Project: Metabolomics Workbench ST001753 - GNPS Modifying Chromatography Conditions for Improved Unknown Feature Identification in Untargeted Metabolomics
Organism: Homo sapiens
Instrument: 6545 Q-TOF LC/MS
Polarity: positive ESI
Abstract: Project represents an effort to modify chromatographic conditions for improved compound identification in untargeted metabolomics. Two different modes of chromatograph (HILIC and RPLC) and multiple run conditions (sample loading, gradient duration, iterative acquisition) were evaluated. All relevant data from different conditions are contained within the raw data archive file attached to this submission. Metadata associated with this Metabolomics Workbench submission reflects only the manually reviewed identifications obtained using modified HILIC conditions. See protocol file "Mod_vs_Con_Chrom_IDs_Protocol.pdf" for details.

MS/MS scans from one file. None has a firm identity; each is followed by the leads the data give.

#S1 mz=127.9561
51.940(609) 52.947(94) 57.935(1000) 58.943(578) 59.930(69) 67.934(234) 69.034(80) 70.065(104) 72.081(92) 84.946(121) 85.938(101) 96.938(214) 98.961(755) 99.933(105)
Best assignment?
Likely inorganic or metal-containing ion. (p = 0.80)

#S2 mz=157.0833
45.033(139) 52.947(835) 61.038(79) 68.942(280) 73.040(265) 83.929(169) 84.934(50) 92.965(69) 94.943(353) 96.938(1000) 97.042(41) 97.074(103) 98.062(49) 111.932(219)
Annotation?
Likely inorganic or metal-containing ion. (p = 0.80)

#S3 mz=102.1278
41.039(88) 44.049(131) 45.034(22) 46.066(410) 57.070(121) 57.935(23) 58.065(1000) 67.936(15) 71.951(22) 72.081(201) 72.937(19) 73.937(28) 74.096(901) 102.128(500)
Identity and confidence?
[M+H]+ of C6H15N, probably Triethylamine, CCN(CC)CC. (p = 0.80).
Chance of each structure for C6H15N [M+H]+: 80% Triethylamine, CCN(CC)CC | 20% not listed
Peak assignments: 41.039: C3H5+ (loss of C3H11N) | 44.049: C2H6N+ (loss of C4H10) | 46.066: C2H8N+ (loss of C4H8) | 57.070: C4H9+ (loss of C2H7N) | 58.065: C3H8N+ (loss of C3H8) | 72.081: C4H10N+ (loss of C2H6) | 74.096: C4H12N+ (loss of C2H4) | 102.128: C6H16N+ precursor

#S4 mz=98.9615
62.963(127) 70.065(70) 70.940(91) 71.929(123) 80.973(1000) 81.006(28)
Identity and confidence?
Likely inorganic or metal-containing ion. (p = 0.80)

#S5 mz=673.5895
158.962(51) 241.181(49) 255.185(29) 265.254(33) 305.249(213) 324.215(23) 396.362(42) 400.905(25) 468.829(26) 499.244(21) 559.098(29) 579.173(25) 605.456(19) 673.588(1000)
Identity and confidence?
Best ion formula, uncertain: C47H77O2+.

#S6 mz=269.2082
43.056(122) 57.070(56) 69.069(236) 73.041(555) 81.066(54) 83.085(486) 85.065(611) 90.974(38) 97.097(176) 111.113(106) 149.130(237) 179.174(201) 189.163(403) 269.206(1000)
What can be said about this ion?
By mass alone: 69.069 C5H9+, 57.070 C4H9+. Formula: undetermined. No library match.

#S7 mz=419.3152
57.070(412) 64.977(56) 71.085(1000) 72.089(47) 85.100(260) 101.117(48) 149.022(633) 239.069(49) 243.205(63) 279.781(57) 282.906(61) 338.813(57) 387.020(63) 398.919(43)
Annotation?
Best ion formula, uncertain: C26H43O4+. This spectrum alone may not be enough to confirm it. (p = 0.72).
Peak assignments: 57.070: C4H9+ | 71.085: C5H11+ | 85.100: C6H13+ | 149.022: C8H5O3+

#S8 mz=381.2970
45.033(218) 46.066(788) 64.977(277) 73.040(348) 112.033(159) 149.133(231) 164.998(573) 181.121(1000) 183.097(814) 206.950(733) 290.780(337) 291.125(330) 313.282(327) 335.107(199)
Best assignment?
By mass alone: 149.133 C11H17+, 73.040 C2H5N2O+, 45.033 C2H5O+. Formula: undetermined. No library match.

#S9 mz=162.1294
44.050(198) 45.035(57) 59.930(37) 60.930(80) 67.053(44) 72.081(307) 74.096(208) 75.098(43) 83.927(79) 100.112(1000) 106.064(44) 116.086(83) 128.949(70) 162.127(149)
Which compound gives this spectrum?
By mass alone: 100.112 C6H14N+, 74.096 C4H12N+, 72.081 C4H10N+, 44.050 C2H6N+. Formula: undetermined. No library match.

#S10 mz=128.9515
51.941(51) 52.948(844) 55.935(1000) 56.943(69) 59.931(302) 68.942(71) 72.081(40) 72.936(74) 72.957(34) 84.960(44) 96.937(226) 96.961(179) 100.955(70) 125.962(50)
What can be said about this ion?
Likely inorganic or metal-containing ion. (p = 0.80)

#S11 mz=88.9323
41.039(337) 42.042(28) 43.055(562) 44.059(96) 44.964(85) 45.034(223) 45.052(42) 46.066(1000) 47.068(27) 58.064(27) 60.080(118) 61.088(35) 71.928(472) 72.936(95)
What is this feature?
Likely iron adduct ion: FeHO2+. (p = 0.97)

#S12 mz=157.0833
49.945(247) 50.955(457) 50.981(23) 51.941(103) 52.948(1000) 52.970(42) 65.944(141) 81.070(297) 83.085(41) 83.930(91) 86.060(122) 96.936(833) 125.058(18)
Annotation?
Likely inorganic or metal-containing ion. (p = 0.80)

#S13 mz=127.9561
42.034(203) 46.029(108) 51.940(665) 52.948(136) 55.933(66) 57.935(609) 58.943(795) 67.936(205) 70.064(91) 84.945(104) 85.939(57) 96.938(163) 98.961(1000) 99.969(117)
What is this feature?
Likely inorganic or metal-containing ion. (p = 0.80)

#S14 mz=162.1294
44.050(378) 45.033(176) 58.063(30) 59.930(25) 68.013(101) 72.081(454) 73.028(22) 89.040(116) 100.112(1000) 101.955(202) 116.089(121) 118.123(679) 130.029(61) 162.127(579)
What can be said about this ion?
By mass alone: 100.112 C6H14N+, 72.081 C4H10N+, 44.050 C2H6N+. Formula: undetermined. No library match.

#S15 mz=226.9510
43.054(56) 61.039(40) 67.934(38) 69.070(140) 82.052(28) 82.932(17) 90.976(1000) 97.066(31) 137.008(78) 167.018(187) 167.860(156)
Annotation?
Formula: undetermined. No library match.
